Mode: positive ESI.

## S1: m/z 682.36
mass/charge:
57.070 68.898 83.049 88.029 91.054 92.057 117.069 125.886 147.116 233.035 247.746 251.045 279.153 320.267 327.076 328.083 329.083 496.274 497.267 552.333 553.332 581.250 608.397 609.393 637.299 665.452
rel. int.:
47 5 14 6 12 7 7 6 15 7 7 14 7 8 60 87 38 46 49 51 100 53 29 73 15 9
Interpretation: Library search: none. No formula scored well. Small ions: 91.054 C7H7+, 83.049 C5H7O+, 57.070 C4H9+. Eluted at 201 s.

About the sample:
Organism or sample type: Homo sapiens
Mass spectrometer: Q Exactive
This injection: method: pHILIC, Q Exactive, positive mode MS/MS; material: urine; smoking: NonSmoker; extract: chloroform/methanol/water (1:3:1); clinical group: resistant hypertension patients
Study: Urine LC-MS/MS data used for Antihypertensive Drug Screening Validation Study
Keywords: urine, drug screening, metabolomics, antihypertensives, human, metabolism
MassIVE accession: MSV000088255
